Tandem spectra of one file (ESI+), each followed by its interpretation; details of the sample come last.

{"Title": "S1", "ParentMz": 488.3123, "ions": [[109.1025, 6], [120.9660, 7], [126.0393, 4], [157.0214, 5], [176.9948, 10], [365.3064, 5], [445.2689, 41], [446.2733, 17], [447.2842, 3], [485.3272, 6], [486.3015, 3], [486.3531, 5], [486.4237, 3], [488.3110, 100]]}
Likely the lipid LPE O-18:1 (C23H48NO6P, [M+Na]+). Estimated probability 0.75. Elutes at 520 s.
Annotated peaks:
  109.1025 C8H13+
  365.3064 C21H42NaO3+
  445.2689 C21H43NaO6P+ (C2H5N lost)
  447.2842 C21H45NaO6P+ (C2H3N lost)
  488.3110 C23H48NNaO6P+ precursor

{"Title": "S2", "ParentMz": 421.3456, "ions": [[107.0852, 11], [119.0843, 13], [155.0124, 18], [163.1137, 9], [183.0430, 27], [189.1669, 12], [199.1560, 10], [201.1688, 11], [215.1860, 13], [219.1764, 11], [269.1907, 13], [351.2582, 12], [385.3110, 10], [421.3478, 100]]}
Best ion formula, uncertain: C30H45O+. A better scan would help confirm this. Elutes at 527 s.

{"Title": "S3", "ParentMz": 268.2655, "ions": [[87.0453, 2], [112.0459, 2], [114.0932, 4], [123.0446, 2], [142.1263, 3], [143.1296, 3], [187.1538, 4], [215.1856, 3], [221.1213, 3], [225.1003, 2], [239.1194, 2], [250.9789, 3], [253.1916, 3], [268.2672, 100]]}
Best ion formula, uncertain: C17H34NO+. A better scan would help confirm this. Elutes at 535 s.

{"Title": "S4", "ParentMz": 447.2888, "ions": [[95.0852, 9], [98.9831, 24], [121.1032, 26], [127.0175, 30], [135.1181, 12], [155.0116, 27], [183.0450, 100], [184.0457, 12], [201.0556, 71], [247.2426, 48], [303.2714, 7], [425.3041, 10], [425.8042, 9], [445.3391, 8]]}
Best ion formula, uncertain: C23H44O6P+. Another ion of the same compound would help confirm this. Elutes at 538 s.

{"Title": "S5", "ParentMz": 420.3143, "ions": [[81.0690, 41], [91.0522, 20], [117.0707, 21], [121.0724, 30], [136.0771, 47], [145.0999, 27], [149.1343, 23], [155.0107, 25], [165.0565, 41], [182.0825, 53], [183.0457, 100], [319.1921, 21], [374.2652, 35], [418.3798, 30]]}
Best ion formula, uncertain: C25H42NO4+. Estimated probability 0.57. Elutes at 545 s.
Structure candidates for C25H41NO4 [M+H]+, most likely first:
  Tyr-C16:0, CCCCCCCCCCCCCCCC(=O)NC(Cc1ccc(O)cc1)C(=O)O, p=12%
  CCCCCCCCCCCCCCCC(=O)NC(Cc1ccccc1O)C(=O)O (in silico), p=4%
  not listed, p=84%
Annotated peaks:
  81.0690 C6H9+
  117.0707 C9H9+
  136.0771 C8H10NO+
  149.1343 C11H17+
  165.0565 C9H9O3+
  182.0825 C9H12NO3+
  183.0457 C12H7O2+
  319.1921 C19H27O4+

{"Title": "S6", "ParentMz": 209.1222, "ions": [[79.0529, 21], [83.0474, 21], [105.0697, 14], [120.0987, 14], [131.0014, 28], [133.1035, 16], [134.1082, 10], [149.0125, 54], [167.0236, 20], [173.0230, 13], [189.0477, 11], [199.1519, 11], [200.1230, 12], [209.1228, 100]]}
Formula: undetermined. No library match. Elutes at 545 s.

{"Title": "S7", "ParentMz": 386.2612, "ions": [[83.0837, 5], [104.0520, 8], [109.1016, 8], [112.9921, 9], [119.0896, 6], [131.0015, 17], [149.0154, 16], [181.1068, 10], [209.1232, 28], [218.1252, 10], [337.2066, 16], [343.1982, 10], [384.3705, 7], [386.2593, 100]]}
Formula: undetermined. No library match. Elutes at 547 s.

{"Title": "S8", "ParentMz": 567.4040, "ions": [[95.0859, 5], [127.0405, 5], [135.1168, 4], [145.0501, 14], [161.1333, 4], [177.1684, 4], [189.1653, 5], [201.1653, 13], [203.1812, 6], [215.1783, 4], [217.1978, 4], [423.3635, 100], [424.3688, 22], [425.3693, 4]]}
Best ion formula, uncertain: C36H55O5+. Class: Prenol lipids. Estimated probability 0.88. Elutes at 556 s.
Structure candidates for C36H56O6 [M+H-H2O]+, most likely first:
  CC1=C(O)C(=O)CC(OC2CC(C)(C)CC3C4=CCC5C6(C)CCC(O)C(C)(CO)C6CCC5(C)C4(C)CCC23C)O1, p=14%
  not listed, p=86%
Annotated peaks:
  95.0859 C7H11+
  127.0405 C6H7O3+
  135.1168 C10H15+
  145.0501 C6H9O4+
  189.1653 C14H21+
  201.1653 C15H21+
  203.1812 C15H23+
  423.3635 C30H47O+

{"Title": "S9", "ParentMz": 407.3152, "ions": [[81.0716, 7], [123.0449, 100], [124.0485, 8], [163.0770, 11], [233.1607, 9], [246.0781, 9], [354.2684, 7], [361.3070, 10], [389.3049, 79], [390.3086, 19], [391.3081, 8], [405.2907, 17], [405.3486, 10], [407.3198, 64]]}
Likely formula C25H42O4 ([M+H]+, ion C25H43O4+). A better scan would help confirm this. Estimated probability 0.77. Elutes at 557 s.
Annotated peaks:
  81.0716 C6H9+
  123.0449 C7H7O2+
  163.0770 C10H11O2+
  389.3049 C25H41O3+ (H2O lost)
  407.3198 C25H43O4+ precursor

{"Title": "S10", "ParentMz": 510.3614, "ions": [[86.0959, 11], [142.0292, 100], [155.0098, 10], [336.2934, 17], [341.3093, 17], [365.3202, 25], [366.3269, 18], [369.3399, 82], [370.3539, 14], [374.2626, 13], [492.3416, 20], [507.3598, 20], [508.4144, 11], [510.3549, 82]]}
Tentatively the lipid LPE 20:0 (C25H52NO7P, [M+H]+). A better scan would help confirm this. Estimated probability 0.55. Elutes at 557 s.
Annotated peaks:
  86.0959 C5H12N+
  155.0098 C3H8O5P+
  341.3093 C21H41O3+
  365.3202 C20H46O3P+
  369.3399 C23H45O3+
  510.3549 C25H53NO7P+ precursor

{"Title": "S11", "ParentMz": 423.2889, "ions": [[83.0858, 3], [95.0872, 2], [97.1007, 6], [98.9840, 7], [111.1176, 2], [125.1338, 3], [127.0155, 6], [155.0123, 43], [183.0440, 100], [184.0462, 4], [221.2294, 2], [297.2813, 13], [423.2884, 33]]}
Best ion formula, uncertain: C21H44O6P+. A better scan would help confirm this. Elutes at 567 s.

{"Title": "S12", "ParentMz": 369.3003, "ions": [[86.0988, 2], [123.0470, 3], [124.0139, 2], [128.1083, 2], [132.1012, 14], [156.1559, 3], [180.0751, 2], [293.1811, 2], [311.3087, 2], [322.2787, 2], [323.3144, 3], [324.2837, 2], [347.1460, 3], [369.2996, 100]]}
Low-mass fragments fit 86.0988 C5H12N+. Commonly read as 86.0988 (leucine or isoleucine immonium), though other structures fit. Formula: undetermined. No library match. Elutes at 572 s.

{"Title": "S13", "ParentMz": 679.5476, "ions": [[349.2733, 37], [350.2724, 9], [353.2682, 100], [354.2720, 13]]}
Tentative formulas, best first: C41H76O5P+, score 0.09. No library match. Elutes at 576 s.

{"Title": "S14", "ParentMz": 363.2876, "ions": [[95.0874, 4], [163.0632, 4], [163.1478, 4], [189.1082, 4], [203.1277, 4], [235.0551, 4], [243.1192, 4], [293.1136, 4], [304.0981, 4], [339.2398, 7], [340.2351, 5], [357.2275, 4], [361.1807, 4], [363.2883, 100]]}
Best ion formula, uncertain: C23H39O3+. A better scan would help confirm this. Elutes at 579 s.

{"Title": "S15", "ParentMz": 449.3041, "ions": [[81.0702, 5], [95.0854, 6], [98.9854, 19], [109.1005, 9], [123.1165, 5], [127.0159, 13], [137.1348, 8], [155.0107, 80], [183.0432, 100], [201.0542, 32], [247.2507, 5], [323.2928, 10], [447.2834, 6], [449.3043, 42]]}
Best ion formula, uncertain: C23H46O6P+. Estimated probability 0.58. Elutes at 584 s.
Structure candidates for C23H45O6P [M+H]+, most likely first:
  CCCCCC=CCC=CCCCCCCCCOCC(O)COP(=O)(O)OCC (in silico), p=10%
  CCCCCCCCC=CCCCCCCCC1OCC(COP(=O)(OC)OC)O1, p=5%
  not listed, p=85%
Annotated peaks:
  81.0702 C6H9+
  95.0854 C7H11+
  98.9854 H4O4P+
  109.1005 C8H13+
  123.1165 C9H15+
  127.0159 C2H8O4P+
  137.1348 C10H17+
  155.0107 C3H8O5P+
  323.2928 C21H39O2+
  449.3043 C23H46O6P+ precursor

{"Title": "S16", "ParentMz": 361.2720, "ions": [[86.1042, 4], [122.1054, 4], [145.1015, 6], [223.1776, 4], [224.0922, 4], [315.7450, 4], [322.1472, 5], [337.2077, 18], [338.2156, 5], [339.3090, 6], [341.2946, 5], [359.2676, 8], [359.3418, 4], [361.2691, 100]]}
Best ion formula, uncertain: C21H38NaO3+. Another ion of the same compound would help confirm this. Elutes at 587 s.

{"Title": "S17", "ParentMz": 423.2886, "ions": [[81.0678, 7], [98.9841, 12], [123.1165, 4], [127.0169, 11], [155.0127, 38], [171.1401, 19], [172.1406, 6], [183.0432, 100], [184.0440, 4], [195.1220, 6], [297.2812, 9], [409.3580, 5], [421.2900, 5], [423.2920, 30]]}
Best ion formula, uncertain: C21H44O6P+. Estimated probability 0.59. Elutes at 595 s.
Structure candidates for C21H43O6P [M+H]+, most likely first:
  CCCCCCCCCCCCCCCC1OCC(COP(=O)(OC)OC)O1, p=38%
  not listed, p=62%
Annotated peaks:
  98.9841 H4O4P+
  123.1165 C9H15+
  171.1401 C10H19O2+
  297.2812 C19H37O2+
  423.2920 C21H44O6P+ precursor

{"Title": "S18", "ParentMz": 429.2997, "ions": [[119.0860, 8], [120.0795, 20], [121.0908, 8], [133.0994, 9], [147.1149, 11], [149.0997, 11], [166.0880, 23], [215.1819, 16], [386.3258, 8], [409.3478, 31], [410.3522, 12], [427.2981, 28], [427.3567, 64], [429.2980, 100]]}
Formula: undetermined. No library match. Elutes at 595 s.

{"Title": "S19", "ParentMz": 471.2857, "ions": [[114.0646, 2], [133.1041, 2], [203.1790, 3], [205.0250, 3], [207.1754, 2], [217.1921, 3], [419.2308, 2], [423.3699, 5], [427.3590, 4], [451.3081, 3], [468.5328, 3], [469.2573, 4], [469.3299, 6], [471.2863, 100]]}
Best ion formula, uncertain: C23H45NaO6P+. Another ion of the same compound would help confirm this. Elutes at 597 s.

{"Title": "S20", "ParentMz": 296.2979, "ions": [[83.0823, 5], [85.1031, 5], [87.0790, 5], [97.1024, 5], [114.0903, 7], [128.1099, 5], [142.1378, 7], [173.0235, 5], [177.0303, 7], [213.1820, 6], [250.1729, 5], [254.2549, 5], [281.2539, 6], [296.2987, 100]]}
Best ion formula, uncertain: C19H38NO+. A better scan would help confirm this. Elutes at 601 s.

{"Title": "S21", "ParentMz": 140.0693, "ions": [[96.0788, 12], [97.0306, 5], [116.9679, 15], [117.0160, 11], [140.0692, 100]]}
Best ion formula, uncertain: C5H11NNaO2+. Another ion of the same compound would help confirm this. Elutes at 603 s.

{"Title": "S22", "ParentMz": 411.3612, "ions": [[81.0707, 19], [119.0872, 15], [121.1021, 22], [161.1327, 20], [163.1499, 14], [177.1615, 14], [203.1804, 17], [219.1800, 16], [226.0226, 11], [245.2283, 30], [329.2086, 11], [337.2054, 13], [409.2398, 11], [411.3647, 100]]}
Best ion formula, uncertain: C29H47O+. A better scan would help confirm this. Elutes at 604 s.

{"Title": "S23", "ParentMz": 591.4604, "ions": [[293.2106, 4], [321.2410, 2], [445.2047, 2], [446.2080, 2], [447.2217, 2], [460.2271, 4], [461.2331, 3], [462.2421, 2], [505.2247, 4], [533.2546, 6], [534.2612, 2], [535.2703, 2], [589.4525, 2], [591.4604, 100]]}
Best ion formula, uncertain: C34H64NaO6+. Elutes at 609 s.

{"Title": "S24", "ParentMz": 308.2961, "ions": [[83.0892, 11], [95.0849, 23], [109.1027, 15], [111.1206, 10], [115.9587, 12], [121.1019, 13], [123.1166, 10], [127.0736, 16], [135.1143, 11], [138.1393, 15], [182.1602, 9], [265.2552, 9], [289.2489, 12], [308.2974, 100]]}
Low-mass fragments fit 109.1027 C8H13+. Formula: undetermined. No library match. Elutes at 611 s.

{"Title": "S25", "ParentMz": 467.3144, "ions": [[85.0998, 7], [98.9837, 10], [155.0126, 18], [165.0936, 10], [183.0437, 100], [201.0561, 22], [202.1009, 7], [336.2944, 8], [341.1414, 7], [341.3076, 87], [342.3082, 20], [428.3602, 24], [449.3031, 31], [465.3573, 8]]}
Likely formula C23H47O7P ([M+H]+, ion C23H48O7P+). Estimated probability 0.85. Elutes at 611 s.
Structure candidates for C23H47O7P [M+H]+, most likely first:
  CCCCCCCCCCCCCCCCCC(=O)OCC(O)COP(=O)(O)OCC (in silico), p=15%
  CCCCCCCCCCCCCCCCCC(=O)OCC(O)COP(=O)(OC)OC (in silico), p=6%
  not listed, p=79%
Annotated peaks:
  85.0998 C6H13+
  98.9837 H4O4P+
  165.0936 C10H13O2+
  341.3076 C21H41O3+
  449.3031 C23H46O6P+ (H2O lost)

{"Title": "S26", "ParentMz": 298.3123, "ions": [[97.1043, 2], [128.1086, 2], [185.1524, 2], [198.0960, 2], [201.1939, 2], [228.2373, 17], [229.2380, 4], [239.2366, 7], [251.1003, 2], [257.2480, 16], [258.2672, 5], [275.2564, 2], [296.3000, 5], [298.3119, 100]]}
Best ion formula, uncertain: C19H40NO+. Elutes at 617 s.

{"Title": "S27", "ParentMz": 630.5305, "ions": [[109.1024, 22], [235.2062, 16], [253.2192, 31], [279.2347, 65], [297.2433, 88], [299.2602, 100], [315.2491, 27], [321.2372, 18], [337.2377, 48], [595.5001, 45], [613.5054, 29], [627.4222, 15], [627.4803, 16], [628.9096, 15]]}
Best ion formula, uncertain: C36H72NO7+. Elutes at 621 s.
Annotated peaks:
  109.1024 C8H13+
  235.2062 C16H27O+
  253.2192 C16H29O2+
  279.2347 C18H31O2+
  297.2433 C18H33O3+
  299.2602 C18H35O3+
  337.2377 C20H33O4+
  595.5001 C36H67O6+ (H2O + NH3 lost)
  613.5054 C36H69O7+ (NH3 lost)

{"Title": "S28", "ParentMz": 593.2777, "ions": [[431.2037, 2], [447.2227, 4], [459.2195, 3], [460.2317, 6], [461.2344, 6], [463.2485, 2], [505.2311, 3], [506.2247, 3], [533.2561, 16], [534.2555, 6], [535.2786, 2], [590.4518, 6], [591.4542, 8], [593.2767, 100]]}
Best ion formula, uncertain: C35H37N4O5+. A better scan would help confirm this. Estimated probability 0.80. Elutes at 622 s.
Annotated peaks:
  447.2227 C29H27N4O+
  460.2317 C32H30NO2+
  505.2311 C31H29N4O3+ (C4H8O2 lost)
  533.2561 C33H33N4O3+ (C2H4O2 lost)
  535.2786 C33H35N4O3+ (C2H2O2 lost)
  593.2767 C35H37N4O5+ precursor

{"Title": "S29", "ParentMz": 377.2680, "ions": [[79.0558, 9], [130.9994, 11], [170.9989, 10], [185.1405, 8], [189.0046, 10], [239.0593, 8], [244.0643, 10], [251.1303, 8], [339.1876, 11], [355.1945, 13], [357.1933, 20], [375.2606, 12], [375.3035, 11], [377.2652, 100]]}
Low-mass fragments fit 79.0558 C6H7+. Formula: undetermined. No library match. Elutes at 633 s.

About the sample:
Organism: Mus musculus
Mass spectrometer: maXis
Preparation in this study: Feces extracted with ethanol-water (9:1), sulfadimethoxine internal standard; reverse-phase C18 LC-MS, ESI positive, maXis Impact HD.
Treatment: normal chow diet
Health: obese, CD8KO
Time: 11 months
Strain: C57Bl/6
Antibiotics: none
Method: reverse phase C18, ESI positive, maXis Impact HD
Genotype: Cd8a knockout
Material: feces
Extract: ethanol-water (9:1)
Project: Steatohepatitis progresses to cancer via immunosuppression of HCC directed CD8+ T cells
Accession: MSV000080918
